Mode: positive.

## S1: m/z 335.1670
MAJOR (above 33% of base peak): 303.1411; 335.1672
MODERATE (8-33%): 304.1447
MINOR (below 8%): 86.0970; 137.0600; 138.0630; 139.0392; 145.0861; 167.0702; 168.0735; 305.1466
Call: Candidate ion formulas, none certain: C19H27O3S+ (score 0.16, explains 63%). Mass differences fit CH4O to 303.1411. tR 1.8 min.

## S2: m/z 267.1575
MAJOR (above 33% of base peak): 267.1563
MODERATE (8-33%): 99.0445; 109.0650; 123.0806; 149.0960; 167.1066; 173.0960; 178.0623; 191.1066; 209.1164; 249.1157; 249.1522
MINOR (below 8%): 89.0611; 93.0703; 95.0496; 101.0601; 107.0859; 111.0808; 121.0650; 121.1014; 125.0598; 125.0978; 133.0860; 145.1030; 189.1273; 193.0860; 231.1415; 251.1274
Call: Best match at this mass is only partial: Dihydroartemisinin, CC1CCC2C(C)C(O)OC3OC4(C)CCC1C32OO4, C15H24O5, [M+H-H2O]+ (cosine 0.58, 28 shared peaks). Candidate ion formulas, none certain: C15H23O4+ (score 0.24, explains 81%). Small ions: 121.1014 C9H13+, 121.0650 C8H9O+, 111.0808 C7H11O+, 109.0650 C7H9O+, 107.0859 C8H11+, 101.0601 C5H9O2+, 99.0445 C5H7O2+. tR 2.1 min.

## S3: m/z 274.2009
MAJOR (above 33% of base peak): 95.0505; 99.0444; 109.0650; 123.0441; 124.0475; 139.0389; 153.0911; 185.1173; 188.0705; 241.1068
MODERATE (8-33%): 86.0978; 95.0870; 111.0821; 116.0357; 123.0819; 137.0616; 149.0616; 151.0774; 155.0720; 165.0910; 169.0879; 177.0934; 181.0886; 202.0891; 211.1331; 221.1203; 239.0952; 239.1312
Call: Ion formula probably C14H28NO4+. This scan alone may not settle the call. Much of the strong signal is not assigned to this ion. tR 1.7 min.

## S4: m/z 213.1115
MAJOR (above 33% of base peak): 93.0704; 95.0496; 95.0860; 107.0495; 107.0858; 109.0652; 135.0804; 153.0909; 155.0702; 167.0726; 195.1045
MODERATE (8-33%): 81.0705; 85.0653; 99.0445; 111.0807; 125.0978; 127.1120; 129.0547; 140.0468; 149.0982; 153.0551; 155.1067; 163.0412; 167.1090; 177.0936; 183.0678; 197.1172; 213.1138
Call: Likely formula C11H16O4 ([M+H]+, ion C11H17O4+). This scan alone may not settle the call. tR 1.7 min.
Annotated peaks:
213.1138 precursor
155.1067 C9H15O2+ loss of C2H2O2
155.0702 C8H11O3+ loss of C3H6O
153.0909 C9H13O2+ loss of C2H4O2
153.0551 C8H9O3+ loss of C3H8O
140.0468 C7H8O3+•
135.0804 C9H11O+ loss of C2H6O3
129.0547 C6H9O3+ loss of C5H8O
127.1120 C8H15O+ loss of C3H2O3
111.0807 C7H11O+
109.0652 C7H9O+
107.0858 C8H11+
107.0495 C7H7O+
99.0445 C5H7O2+
95.0860 C7H11+
95.0496 C6H7O+
93.0704 C7H9+
85.0653 C5H9O+
81.0705 C6H9+

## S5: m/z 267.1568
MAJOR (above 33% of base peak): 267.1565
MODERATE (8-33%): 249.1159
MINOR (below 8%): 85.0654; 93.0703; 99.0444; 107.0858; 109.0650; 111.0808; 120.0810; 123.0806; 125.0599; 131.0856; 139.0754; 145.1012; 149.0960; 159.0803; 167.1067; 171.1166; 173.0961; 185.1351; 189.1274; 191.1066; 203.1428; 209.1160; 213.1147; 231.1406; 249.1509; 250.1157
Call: Small ions: 120.0810 C8H10N+, 111.0808 C7H11O+, 99.0444 C5H7O2+, 85.0654 C5H9O+. Possible markers: 120.0810 (phenylalanine immonium). tR 2.3 min.

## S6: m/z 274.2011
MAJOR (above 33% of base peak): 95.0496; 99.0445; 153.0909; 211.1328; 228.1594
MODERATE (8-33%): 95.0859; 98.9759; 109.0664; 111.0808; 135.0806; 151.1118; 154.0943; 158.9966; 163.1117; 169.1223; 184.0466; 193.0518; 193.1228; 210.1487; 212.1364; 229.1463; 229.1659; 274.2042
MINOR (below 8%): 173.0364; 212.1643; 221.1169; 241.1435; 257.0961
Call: Ion formula probably C14H28NO4+. tR 1.9 min.
Annotated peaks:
274.2042 precursor
228.1594 C12H22NO3+ loss of C2H6O
212.1643 C12H22NO2+ loss of C2H6O2
211.1328 C12H19O3+ loss of C2H9NO
210.1487 C12H20NO2+ loss of C2H8O2
193.1228 C12H17O2+ loss of C2H11NO2
169.1223 C10H17O2+
163.1117 C11H15O+
135.0806 C9H11O+
111.0808 C7H11O+
99.0445 C5H7O2+
95.0859 C7H11+
95.0496 C6H7O+

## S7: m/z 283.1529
MAJOR (above 33% of base peak): 95.0496; 99.0444; 265.1425; 283.1566
MODERATE (8-33%): 93.0703; 95.0870; 97.0652; 101.0612; 105.0714; 107.0859; 109.0664; 111.0807; 119.0857; 123.0806; 125.0599; 135.0805; 137.0961; 139.0752; 153.0910; 161.0960; 165.0933; 183.1015; 189.0909; 205.1222; 207.1014; 225.1109; 229.1220; 247.1328
Call: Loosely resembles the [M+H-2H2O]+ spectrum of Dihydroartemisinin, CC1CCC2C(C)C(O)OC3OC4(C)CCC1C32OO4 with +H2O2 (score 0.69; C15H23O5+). Candidate ion formulas, none certain: C15H23O5+ (score 0.80, explains 81%). Assuming C15H23O5+: fragment formulas: 265.1425 C15H21O4+, 247.1328 C15H19O3+, 229.1220 C15H17O2+, 207.1014 C12H15O3+, 205.1222 C13H17O2+, 189.0909 C12H13O2+, 183.1015 C10H15O3+, 161.0960 C11H13O+, 153.0910 C9H13O2+, 139.0752 C8H11O2+, 137.0961 C9H13O+, 135.0805 C9H11O+, 125.0599 C7H9O2+, 123.0806 C8H11O+, 119.0857 C9H11+, 111.0807 C7H11O+, 107.0859 C8H11+, 99.0444 C5H7O2+, 97.0652 C6H9O+, 95.0496 C6H7O+, 93.0703 C7H9+. Mass differences fit H2O to 265.1425, 2 H2O to 247.1328, 3 H2O to 229.1220, C6H10O4 to 137.0961. tR 2.3 min.

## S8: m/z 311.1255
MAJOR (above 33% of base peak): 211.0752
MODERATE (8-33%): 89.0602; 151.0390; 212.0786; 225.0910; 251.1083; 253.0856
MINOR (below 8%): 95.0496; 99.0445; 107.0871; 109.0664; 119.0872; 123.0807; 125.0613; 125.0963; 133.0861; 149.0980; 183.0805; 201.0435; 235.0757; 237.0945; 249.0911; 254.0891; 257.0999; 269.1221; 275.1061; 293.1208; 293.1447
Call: Candidate ion formulas, none certain: C17H20NaO4+ (score 0.10, explains 74%). Small ions: 133.0861 C6H13O3+, 99.0445 C5H7O2+, 89.0602 C4H9O2+. Possible markers: 89.0602 (polyethylene glycol unit). tR 2.0 min.

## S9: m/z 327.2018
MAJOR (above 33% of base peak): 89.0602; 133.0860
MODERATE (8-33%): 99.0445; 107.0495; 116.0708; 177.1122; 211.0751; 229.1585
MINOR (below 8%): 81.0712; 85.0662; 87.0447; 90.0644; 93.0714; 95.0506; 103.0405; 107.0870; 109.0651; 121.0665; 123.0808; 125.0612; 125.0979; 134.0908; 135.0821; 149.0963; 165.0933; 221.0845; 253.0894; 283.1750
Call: [M+H]+ of C14H30O8; best candidate, uncertain: heptaethylene glycol, OCCOCCOCCOCCOCCOCCOCCO. tR 1.9 min.
Structure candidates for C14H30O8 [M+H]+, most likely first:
heptaethylene glycol, OCCOCCOCCOCCOCCOCCOCCO, p=65%
something else, p=35%
Annotated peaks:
283.1750 C12H27O7+ loss of C2H4O
177.1122 C8H17O4+
149.0963 C10H13O+
133.0860 C6H13O3+
123.0808 C8H11O+
109.0651 C7H9O+
107.0495 C7H7O+
99.0445 C5H7O2+
89.0602 C4H9O2+
87.0447 C4H7O2+

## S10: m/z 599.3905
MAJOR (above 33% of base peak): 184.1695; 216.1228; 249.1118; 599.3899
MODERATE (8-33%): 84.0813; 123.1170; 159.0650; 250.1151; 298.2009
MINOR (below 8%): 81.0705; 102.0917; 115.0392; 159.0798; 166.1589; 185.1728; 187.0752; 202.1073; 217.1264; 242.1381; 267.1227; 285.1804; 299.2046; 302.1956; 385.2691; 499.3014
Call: Ion formula probably C31H55N2O9+. tR 2.1 min.
Annotated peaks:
599.3899 precursor
499.3014 C25H43N2O8+
298.2009 C16H28NO4+
285.1804 C14H25N2O4+
249.1118 C14H17O4+
216.1228 C10H18NO4+
202.1073 C9H16NO4+
184.1695 C11H22NO+
166.1589 C11H20N+
159.0650 C7H11O4+
123.1170 C9H15+
84.0813 C5H10N+

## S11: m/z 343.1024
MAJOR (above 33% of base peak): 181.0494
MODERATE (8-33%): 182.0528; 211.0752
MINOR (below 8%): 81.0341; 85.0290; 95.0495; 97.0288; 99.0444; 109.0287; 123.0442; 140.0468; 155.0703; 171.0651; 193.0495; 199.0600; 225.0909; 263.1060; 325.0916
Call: [M+H-H2O]+ of C15H20O10; a weak lead is COc1cc(C(=O)OCC2OC(O)C(O)C(O)C2O)cc(OC)c1O or something close to it. tR 2.4 min.
Structure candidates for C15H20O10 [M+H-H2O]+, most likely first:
COc1cc(C(=O)OCC2OC(O)C(O)C(O)C2O)cc(OC)c1O, p=38%
Benzoic acid + 1O, 2MeO, O-Hex, COc1cc(C(=O)OC2OC(CO)C(O)C(O)C2O)cc(OC)c1O, p=6%
something else, p=56%
Annotated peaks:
325.0916 C15H17O8+ loss of H2O
211.0752 C14H11O2+
181.0494 C9H9O4+
155.0703 C8H11O3+
109.0287 C6H5O2+
85.0290 C4H5O2+
81.0341 C5H5O+

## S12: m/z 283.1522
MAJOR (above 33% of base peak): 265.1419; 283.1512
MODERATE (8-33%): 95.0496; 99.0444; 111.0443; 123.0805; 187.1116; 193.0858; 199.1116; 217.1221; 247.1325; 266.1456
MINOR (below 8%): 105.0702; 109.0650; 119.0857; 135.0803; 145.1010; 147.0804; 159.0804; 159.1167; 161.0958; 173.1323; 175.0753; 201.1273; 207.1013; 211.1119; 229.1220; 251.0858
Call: Mass differences fit H2O to 265.1419, 2 H2O to 247.1325, 3 H2O to 229.1220. Small ions: 173.1323 C13H17+, 159.1167 C12H15+, 145.1010 C11H13+, 119.0857 C9H11+, 105.0702 C8H9+, 99.0444 C5H7O2+. tR 2.1 min.

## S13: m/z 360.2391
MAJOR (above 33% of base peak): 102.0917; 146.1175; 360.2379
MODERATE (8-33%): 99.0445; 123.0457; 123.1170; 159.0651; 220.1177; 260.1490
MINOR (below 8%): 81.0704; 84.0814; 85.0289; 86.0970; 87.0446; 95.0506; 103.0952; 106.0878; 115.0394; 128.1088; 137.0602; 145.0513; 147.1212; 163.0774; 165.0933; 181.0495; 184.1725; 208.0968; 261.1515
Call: Likely formula C18H33NO6 ([M+H]+, ion C18H34NO6+). This scan alone may not settle the call. tR 2.0 min.
Structure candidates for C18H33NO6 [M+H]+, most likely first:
COC(=O)CCC(=O)OCCOCCN1C(C)(C)CC(O)CC1(C)C (in silico), p=10%
COC(=O)CCC(=O)OC1CC(C)(C)N(OCC(C)(C)O)C(C)(C)C1, p=6%
something else, p=84%
Annotated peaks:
360.2379 precursor
260.1490 C12H22NO5+
220.1177 C9H18NO5+
181.0495 C9H9O4+
159.0651 C7H11O4+
146.1175 C7H16NO2+
137.0602 C8H9O2+
123.1170 C9H15+
115.0394 C5H7O3+
102.0917 C5H12NO+
99.0445 C5H7O2+
87.0446 C4H7O2+
86.0970 C5H12N+
85.0289 C4H5O2+
84.0814 C5H10N+
81.0704 C6H9+

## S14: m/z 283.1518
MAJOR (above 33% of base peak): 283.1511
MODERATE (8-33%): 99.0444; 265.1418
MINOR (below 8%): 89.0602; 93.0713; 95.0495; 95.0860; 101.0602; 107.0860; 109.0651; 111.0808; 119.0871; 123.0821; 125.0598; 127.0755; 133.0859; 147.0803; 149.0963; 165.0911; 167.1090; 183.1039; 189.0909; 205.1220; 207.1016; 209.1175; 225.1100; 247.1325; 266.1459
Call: Likely formula C13H24O5 ([M+Na]+, ion C13H24NaO5+). This scan alone may not settle the call. tR 1.9 min.
Annotated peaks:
283.1511 precursor
265.1418 C13H22NaO4+ loss of H2O
225.1100 C10H18NaO4+ loss of C3H6O
209.1175 C12H17O3+ loss of CH7NaO2
205.1220 C13H17O2+ loss of H7NaO3
165.0911 C10H13O2+
149.0963 C10H13O+
147.0803 C10H11O+
133.0859 C6H13O3+
127.0755 C7H11O2+
125.0598 C7H9O2+
111.0808 C7H11O+
109.0651 C7H9O+
107.0860 C8H11+
101.0602 C5H9O2+
99.0444 C5H7O2+
95.0860 C7H11+
95.0495 C6H7O+
89.0602 C4H9O2+

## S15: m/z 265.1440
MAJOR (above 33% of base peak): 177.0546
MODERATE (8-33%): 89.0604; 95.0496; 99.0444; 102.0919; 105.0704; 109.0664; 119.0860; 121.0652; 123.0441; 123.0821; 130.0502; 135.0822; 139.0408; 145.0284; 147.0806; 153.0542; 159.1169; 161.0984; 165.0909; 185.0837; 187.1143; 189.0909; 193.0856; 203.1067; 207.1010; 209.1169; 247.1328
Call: Likely formula C15H20O4 ([M+H]+, ion C15H21O4+). tR 1.7 min.
Annotated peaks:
247.1328 C15H19O3+ loss of H2O
209.1169 C12H17O3+ loss of C3H4O
207.1010 C12H15O3+ loss of C3H6O
203.1067 C13H15O2+ loss of C2H6O2
193.0856 C11H13O3+ loss of C4H8O
189.0909 C12H13O2+ loss of C3H8O2
177.0546 C10H9O3+ loss of C5H12O
165.0909 C10H13O2+
159.1169 C12H15+
153.0542 C8H9O3+
147.0806 C10H11O+
145.0284 C9H5O2+
123.0441 C7H7O2+
121.0652 C8H9O+
119.0860 C9H11+
105.0704 C8H9+
99.0444 C5H7O2+
95.0496 C6H7O+

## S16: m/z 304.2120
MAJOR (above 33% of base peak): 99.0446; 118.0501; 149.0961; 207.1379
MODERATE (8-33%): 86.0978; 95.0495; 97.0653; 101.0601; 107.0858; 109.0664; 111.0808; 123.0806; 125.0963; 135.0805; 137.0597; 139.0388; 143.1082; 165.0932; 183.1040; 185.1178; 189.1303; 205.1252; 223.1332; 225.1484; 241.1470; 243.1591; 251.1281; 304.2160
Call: Ion formula probably C15H30NO5+. This scan alone may not settle the call. tR 2.0 min.
Annotated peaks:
243.1591 C13H23O4+ loss of C2H7NO
225.1484 C13H21O3+ loss of C2H9NO2
223.1332 C13H19O3+ loss of C2H11NO2
207.1379 C13H19O2+ loss of C2H11NO3
185.1178 C10H17O3+
149.0961 C10H13O+
139.0388 C7H7O3+
137.0597 C8H9O2+
135.0805 C9H11O+
125.0963 C8H13O+
123.0806 C8H11O+
111.0808 C7H11O+
107.0858 C8H11+
101.0601 C5H9O2+
99.0446 C5H7O2+
97.0653 C6H9O+
95.0495 C6H7O+

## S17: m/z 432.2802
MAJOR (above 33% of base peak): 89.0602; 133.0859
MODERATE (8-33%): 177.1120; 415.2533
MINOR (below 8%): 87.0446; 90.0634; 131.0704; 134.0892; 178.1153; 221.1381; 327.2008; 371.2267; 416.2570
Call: Likely Nonaethylene glycol, OCCOCCOCCOCCOCCOCCOCCOCCOCCO (C18H38O10, [M+NH4]+). Likely class: Organooxygen compounds. tR 2.1 min.
Structure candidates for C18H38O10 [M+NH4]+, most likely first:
Nonaethylene glycol, OCCOCCOCCOCCOCCOCCOCCOCCOCCO, p=88%
something else, p=12%
Annotated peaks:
415.2533 C18H39O10+ loss of NH3
221.1381 C10H21O5+ (*CCOCCOCCOCCOCCO)
177.1120 C8H17O4+ (*CCOCCOCCOCCO)
133.0859 C6H13O3+ (*CCOCCOCCO)
89.0602 C4H9O2+ (*CCOCCO)
87.0446 C4H7O2+

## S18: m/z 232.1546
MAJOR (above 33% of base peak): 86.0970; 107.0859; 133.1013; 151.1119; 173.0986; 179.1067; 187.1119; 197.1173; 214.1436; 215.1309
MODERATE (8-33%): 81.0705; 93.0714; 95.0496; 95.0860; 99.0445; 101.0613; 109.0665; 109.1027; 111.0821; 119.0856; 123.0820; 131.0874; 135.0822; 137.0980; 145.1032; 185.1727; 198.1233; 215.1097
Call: The ion is C11H22NO4+. tR 2.1 min.

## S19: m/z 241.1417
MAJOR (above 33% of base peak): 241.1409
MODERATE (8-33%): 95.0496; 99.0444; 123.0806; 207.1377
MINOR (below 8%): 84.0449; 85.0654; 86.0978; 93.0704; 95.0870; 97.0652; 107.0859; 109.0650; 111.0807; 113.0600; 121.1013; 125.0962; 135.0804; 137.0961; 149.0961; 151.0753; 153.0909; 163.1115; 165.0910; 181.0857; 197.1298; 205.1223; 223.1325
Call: Mass differences fit H2O to 223.1325. Small ions: 123.0806 C8H11O+, 121.1013 C9H13+, 85.0654 C5H9O+. tR 1.9 min.

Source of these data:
Listed for the study as a whole: Homo sapiens, environmental samples
MS platform: Orbitrap (Q-Exactive)
Study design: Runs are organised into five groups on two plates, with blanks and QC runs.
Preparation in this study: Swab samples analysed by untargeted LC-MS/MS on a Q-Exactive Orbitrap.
Material: swab
Repository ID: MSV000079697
